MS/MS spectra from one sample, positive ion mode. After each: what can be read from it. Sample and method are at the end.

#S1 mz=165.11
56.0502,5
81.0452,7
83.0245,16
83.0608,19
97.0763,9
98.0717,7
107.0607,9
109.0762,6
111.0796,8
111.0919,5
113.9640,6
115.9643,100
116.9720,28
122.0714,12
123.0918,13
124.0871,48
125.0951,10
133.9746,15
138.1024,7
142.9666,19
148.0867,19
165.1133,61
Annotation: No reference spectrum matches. No confident formula. Small ions: 111.0919 C6H11N2+, 98.0717 C4H8N3+, 97.0763 C5H9N2+, 83.0608 C4H7N2+. Eluted at 660 s.

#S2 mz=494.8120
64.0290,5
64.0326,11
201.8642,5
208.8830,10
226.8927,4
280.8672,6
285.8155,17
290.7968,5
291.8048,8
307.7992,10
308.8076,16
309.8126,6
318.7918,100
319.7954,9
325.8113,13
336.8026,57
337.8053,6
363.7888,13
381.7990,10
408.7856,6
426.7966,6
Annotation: Reads as inorganic or metal-containing ion. Eluted at 660 s.

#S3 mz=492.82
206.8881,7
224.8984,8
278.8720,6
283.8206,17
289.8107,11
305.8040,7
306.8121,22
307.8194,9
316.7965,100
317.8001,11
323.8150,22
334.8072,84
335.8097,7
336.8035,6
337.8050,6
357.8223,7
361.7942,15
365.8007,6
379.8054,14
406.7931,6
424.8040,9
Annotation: Reads as inorganic or metal-containing ion. Eluted at 659 s.

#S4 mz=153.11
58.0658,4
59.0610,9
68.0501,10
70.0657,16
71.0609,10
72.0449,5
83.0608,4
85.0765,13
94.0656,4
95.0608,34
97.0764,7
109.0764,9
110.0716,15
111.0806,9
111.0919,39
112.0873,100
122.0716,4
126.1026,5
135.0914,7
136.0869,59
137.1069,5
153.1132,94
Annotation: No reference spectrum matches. No confident formula. Small ions: 85.0765 C4H9N2+, 71.0609 C3H7N2+, 70.0657 C4H8N+. Often a marker: 70.0657 (proline immonium); isomers are possible. Eluted at 660 s.

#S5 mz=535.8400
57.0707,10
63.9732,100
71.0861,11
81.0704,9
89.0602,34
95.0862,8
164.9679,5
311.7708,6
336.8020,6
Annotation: Reads as inorganic or metal-containing ion. A better scan would help confirm this. Eluted at 660 s.

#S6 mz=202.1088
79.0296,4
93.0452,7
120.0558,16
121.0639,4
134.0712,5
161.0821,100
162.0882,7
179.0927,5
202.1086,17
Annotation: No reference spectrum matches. No confident formula. Small ions: 161.0821 C8H9N4+, 120.0558 C6H6N3+, 93.0452 C5H5N2+. Eluted at 659 s.

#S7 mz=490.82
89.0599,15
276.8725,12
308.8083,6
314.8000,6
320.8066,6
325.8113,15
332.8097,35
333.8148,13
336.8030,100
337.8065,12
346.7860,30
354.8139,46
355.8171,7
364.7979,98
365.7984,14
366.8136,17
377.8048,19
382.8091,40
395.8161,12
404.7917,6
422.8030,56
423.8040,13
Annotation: Reads as inorganic or metal-containing ion. Eluted at 660 s.

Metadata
Organism or sample type: Euphorbiaceae
MS platform: Q-Exactive Plus
Preparation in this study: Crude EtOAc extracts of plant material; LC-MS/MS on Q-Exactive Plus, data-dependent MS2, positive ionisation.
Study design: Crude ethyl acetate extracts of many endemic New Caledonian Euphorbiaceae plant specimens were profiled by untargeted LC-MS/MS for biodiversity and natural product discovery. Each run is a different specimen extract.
Extract: ethyl acetate
Method: Q-Exactive Plus, ddMS2, positive mode
Setting: New Caledonia
Material: plant crude extract
Data set: New Caledonian Euphorbiaceae part2
Repository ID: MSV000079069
